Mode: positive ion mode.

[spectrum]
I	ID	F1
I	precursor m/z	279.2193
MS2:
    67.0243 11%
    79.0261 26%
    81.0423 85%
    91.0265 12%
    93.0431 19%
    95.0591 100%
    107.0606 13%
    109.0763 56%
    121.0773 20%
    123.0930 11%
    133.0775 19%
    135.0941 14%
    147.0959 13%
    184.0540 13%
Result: Small ions: 109.0763 C6H9N2+, 107.0606 C6H7N2+. tR 291 s.

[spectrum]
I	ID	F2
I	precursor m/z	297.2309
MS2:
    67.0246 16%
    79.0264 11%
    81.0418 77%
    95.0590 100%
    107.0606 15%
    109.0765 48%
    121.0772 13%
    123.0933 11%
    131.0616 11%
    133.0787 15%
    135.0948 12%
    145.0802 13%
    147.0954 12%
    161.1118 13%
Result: Small ions: 109.0765 C6H9N2+, 107.0606 C6H7N2+. tR 292 s.

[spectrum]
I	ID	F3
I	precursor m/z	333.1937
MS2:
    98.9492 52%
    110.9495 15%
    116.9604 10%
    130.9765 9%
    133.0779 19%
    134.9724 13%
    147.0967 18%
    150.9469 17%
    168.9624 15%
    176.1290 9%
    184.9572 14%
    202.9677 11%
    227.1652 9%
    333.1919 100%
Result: Tentative composition C17H25N4O3+. This scan alone may not settle the call. Some main peaks are unassigned, so the spectrum may be mixed. tR 297 s.

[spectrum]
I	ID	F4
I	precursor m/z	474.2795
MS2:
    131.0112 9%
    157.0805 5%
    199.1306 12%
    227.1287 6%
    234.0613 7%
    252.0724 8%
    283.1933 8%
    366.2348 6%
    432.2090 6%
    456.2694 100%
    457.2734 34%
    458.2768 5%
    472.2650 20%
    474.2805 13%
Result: Losses from the precursor: H2O to 456.2694. Candidate ion formulas, none certain: C26H40N3O3S+, score 0.58. Top candidate: [M+H]+ of C26H39N3O3S. tR 300 s.

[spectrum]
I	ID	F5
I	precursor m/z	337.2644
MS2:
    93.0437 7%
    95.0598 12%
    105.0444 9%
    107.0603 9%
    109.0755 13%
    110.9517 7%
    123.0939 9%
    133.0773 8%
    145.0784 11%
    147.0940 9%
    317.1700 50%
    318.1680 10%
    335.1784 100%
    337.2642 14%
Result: Small ions: 109.0755 C6H9N2+, 107.0603 C6H7N2+, 105.0444 C6H5N2+, 95.0598 C5H7N2+. tR 302 s.

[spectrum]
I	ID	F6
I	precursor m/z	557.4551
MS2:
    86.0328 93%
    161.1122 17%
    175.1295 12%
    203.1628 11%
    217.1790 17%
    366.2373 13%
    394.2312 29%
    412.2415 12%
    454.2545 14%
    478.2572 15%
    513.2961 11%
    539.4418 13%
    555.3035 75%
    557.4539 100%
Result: Losses from the precursor: H2O to 539.4418. tR 303 s.

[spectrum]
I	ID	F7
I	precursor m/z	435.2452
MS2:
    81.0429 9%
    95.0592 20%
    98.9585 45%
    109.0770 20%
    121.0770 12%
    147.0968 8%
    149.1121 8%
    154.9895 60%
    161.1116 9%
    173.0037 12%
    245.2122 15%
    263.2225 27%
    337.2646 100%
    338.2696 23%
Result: No annotation. tR 305 s.

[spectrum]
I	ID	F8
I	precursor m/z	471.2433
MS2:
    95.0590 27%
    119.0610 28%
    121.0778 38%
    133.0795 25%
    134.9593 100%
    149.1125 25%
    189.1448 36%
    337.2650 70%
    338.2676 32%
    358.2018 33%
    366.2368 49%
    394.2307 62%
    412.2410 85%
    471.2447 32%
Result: No confident match or formula. tR 307 s.

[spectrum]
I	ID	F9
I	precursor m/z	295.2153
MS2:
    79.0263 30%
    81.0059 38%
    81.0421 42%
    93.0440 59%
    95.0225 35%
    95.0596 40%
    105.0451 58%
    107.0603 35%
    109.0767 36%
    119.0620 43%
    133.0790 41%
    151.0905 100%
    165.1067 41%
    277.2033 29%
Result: Losses from the precursor: H2O to 277.2033. Small ions: 109.0767 C6H9N2+, 107.0603 C6H7N2+, 105.0451 C6H5N2+, 95.0596 C5H7N2+, 93.0440 C5H5N2+. tR 311 s.

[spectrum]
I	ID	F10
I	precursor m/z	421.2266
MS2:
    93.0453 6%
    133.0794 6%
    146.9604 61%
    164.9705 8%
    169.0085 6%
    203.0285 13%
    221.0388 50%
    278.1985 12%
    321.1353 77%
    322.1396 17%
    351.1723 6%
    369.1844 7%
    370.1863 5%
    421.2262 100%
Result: Unassigned. tR 313 s.

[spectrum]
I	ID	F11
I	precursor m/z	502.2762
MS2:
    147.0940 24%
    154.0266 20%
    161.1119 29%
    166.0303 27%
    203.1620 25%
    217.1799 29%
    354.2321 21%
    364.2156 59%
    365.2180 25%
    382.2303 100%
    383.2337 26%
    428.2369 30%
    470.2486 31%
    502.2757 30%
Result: Losses from the precursor: CH4O to 470.2486. tR 326 s.

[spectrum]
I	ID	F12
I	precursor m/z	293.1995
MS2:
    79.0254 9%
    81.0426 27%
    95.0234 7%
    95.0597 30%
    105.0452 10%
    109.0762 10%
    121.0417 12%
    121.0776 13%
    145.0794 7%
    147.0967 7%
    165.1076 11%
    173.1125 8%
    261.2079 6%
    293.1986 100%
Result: Small ions: 109.0762 C6H9N2+, 95.0597 C5H7N2+. tR 328 s.

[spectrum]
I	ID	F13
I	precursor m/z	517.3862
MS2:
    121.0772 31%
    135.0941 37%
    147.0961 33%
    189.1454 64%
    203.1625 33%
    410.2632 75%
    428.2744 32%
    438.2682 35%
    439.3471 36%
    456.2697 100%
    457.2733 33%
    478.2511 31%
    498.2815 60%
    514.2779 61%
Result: Unknown. tR 333 s.

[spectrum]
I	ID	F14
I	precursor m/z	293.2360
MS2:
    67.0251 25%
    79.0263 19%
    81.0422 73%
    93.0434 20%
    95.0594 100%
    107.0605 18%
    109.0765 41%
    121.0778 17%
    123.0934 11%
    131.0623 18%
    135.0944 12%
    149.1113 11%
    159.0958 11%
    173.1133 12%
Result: Small ions: 109.0765 C6H9N2+. tR 338 s.

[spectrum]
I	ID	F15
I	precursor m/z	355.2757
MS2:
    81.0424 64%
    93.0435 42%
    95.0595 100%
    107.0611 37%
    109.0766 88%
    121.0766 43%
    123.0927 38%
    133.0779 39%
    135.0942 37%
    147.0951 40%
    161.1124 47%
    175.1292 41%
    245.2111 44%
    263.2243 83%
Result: Small ions: 109.0766 C6H9N2+. tR 345 s.

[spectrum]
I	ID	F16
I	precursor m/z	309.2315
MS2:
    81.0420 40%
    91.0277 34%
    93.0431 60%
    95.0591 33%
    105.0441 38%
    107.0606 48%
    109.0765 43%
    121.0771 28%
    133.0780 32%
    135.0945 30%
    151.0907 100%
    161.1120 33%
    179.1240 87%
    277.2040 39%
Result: Losses from the precursor: CH4O to 277.2040. Small ions: 109.0765 C6H9N2+, 107.0606 C6H7N2+, 105.0441 C6H5N2+. tR 347 s.

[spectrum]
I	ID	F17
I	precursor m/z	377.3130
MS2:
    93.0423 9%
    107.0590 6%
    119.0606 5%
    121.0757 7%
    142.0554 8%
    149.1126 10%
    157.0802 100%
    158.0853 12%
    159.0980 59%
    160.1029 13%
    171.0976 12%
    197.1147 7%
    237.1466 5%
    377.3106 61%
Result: Small ions: 121.0757 C7H9N2+, 119.0606 C7H7N2+. tR 353 s.

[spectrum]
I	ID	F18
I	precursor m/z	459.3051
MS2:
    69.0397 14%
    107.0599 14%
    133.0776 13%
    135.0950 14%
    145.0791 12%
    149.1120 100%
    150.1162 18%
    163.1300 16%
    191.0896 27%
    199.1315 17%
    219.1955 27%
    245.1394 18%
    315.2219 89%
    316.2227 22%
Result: Small ions: 107.0599 C6H7N2+. tR 356 s.

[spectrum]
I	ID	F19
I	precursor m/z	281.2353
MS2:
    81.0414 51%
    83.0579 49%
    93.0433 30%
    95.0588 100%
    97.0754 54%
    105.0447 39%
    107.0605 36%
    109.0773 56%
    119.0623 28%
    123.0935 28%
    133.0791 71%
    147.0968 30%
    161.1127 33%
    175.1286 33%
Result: Small ions: 107.0605 C6H7N2+. tR 361 s.

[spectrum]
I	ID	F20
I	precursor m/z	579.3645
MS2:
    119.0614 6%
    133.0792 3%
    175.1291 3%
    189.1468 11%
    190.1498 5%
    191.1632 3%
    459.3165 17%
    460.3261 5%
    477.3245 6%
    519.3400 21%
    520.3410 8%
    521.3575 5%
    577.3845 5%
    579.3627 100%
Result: Losses from the precursor: C2H4O2 to 519.3400. tR 363 s.

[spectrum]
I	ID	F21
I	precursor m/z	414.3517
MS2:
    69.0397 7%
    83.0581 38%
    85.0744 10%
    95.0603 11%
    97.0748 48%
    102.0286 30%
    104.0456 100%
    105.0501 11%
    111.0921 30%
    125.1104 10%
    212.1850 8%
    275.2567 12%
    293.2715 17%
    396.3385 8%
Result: Small ions: 111.0921 C6H11N2+, 95.0603 C5H7N2+. tR 364 s.

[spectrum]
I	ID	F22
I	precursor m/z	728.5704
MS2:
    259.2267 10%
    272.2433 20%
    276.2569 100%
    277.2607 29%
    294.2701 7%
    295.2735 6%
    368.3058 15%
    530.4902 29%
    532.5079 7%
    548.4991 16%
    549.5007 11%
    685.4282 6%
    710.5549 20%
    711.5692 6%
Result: Tentative composition C41H78NO9+. This scan alone may not settle the call. Some main peaks are unassigned, so the spectrum may be mixed. tR 427 s.

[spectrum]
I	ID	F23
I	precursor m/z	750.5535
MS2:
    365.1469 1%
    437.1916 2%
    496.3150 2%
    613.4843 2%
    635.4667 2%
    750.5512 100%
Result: Tentative composition C41H77NNaO9+. This scan alone may not settle the call. tR 427 s.

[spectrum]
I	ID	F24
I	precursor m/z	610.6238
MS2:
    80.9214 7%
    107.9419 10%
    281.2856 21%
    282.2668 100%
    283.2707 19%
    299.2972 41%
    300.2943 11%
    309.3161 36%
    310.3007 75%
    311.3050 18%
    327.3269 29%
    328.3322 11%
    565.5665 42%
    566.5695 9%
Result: Losses from the precursor: C2H7N to 565.5665. tR 442 s.

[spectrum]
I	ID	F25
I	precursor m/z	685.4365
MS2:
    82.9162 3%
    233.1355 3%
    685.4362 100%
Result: Tentative composition C42H63NaO4P+. Another ion of the same compound would help confirm this. tR 503 s.

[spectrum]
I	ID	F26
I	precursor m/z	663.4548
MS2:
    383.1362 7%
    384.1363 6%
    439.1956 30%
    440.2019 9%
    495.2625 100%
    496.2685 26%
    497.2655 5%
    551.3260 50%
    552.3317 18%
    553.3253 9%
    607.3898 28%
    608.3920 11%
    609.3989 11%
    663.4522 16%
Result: Tentative composition C42H64O4P+. Another ion of the same compound would help confirm this. tR 512 s.

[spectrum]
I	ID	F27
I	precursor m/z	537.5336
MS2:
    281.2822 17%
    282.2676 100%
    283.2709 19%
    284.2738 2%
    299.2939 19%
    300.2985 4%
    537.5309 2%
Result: Candidate ion formulas, none certain: C34H69N2O2+, score 0.09. tR 525 s.

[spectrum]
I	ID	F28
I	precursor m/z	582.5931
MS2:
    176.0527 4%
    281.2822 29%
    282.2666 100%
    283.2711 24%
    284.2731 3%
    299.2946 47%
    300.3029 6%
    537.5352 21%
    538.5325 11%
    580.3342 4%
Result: Losses from the precursor: C2H7N to 537.5352. Candidate ion formulas, none certain: C36H76N3O2+, score 0.09. tR 525 s.

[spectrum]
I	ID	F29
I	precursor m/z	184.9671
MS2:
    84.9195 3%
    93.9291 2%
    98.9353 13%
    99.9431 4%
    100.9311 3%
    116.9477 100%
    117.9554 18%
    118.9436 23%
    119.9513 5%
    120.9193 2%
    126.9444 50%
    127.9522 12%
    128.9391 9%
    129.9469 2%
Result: Likely inorganic or metal-containing ion. tR 561 s.

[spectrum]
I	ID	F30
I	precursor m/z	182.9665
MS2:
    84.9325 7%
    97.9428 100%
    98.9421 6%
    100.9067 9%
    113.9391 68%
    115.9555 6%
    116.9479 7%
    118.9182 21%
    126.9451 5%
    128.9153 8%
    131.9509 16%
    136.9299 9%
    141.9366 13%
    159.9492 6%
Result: Likely inorganic or metal-containing ion. tR 578 s.

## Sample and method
Organism listed for the study: Several mushrooms species
Instrument: impact HD
This injection: setting: wild collected, mushroom festival, rural; extract: methanol; material: mushroom fruiting body tissue
Data set: Mount Pisgah Mushrooms 2019 Samples
Keywords: Mushrooms, Mount Pisgah
